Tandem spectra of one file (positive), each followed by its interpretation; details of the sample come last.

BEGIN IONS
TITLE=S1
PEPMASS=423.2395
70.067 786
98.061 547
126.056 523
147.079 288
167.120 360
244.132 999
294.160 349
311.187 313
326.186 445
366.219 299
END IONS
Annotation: Low-mass fragments fit 167.120 C9H15N2O+, 70.067 C4H8N+. Possible markers: 70.067 (proline immonium). Tentative formulas, best first: C24H31N4O3+, score 0.19. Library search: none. Retention 2.4 min.

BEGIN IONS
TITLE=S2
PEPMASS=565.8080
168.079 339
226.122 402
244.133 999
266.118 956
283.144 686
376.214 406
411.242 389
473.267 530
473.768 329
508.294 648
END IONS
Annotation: No confident formula. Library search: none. Retention 2.5 min.

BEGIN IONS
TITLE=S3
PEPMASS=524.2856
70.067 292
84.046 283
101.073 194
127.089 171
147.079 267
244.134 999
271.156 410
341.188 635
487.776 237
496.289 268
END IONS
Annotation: Losses from the precursor: CO to 496.289. Low-mass fragments fit 84.046 C4H6NO+, 70.067 C4H8N+. Possible markers: 84.046 (glutamate or glutamine fragment), 70.067 (proline immonium). No confident formula. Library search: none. Retention 2.5 min.

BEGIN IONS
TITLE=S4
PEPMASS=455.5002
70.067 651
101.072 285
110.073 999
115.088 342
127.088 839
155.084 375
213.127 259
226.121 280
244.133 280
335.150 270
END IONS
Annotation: Low-mass fragments fit 115.088 C5H11N2O+, 101.072 C4H9N2O+, 70.067 C4H8N+. Possible markers: 70.067 (proline immonium). No confident formula. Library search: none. Retention 2.4 min.

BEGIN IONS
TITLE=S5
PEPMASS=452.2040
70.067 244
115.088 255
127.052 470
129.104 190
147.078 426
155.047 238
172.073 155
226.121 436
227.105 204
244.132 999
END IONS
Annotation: Low-mass fragments fit 129.104 C6H13N2O+, 115.088 C5H11N2O+, 70.067 C4H8N+. Possible markers: 70.067 (proline immonium). No confident formula. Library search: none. Retention 2.4 min.

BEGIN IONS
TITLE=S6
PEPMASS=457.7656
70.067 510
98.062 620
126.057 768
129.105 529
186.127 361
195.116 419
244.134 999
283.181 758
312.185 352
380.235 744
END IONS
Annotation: Low-mass fragments fit 98.062 C5H8NO+, 70.067 C4H8N+. Possible markers: 70.067 (proline immonium). No confident formula. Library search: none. Retention 2.5 min.

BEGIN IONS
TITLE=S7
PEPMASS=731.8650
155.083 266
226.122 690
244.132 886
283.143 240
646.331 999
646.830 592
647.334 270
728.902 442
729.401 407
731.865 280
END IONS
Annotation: No confident formula. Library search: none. Retention 2.5 min.

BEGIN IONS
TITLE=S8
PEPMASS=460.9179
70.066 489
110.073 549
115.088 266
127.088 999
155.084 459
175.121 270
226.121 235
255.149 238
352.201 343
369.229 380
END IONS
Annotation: Low-mass fragments fit 127.088 C6H11N2O+, 115.088 C5H11N2O+, 70.066 C4H8N+. Possible markers: 70.066 (proline immonium). No confident formula. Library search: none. Retention 2.4 min.

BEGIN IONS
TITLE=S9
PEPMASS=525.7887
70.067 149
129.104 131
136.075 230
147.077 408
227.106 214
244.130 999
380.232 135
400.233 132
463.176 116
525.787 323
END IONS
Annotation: Low-mass fragments fit 129.104 C6H13N2O+, 70.067 C4H8N+. No confident formula. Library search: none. Retention 1.9 min.

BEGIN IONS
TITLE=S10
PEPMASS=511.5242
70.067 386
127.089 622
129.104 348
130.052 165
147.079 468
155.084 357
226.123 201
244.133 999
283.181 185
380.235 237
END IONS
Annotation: Low-mass fragments fit 129.104 C6H13N2O+, 127.089 C6H11N2O+, 70.067 C4H8N+. Possible markers: 70.067 (proline immonium). No confident formula. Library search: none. Retention 2.5 min.

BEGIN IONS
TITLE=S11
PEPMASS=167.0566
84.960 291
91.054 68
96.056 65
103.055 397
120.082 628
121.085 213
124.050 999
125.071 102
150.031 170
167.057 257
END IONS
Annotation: Composition C6H7N4O2+; not identified further. A better scan would help confirm this. Much of the strong signal is not assigned to this ion. Retention 0.7 min.

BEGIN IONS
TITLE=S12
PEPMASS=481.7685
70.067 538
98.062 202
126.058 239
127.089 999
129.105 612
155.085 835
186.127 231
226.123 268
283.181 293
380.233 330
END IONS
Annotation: Low-mass fragments fit 70.067 C4H8N+. Possible markers: 70.067 (proline immonium). No confident formula. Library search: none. Retention 2.5 min.

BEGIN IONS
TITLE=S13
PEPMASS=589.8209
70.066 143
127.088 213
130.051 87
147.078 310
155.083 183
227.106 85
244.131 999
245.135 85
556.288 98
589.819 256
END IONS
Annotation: Low-mass fragments fit 127.088 C6H11N2O+, 70.066 C4H8N+. No confident formula. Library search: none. Retention 2.3 min.

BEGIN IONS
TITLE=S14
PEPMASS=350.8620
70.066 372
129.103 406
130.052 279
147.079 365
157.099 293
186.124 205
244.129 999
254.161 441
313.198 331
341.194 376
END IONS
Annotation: Low-mass fragments fit 70.066 C4H8N+. Possible markers: 70.066 (proline immonium). No confident formula. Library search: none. Retention 1.7 min.

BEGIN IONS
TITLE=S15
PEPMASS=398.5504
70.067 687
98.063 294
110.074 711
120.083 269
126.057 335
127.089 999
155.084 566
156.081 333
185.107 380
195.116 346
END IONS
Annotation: Low-mass fragments fit 70.067 C4H8N+. Possible markers: 70.067 (proline immonium). No confident formula. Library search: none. Retention 2.5 min.

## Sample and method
Sample origin: Homo sapiens
MS platform: maXis
This injection: time: time point 6; extract: methanol; material: saliva
Data set: SEED - Saliva Metabolomics
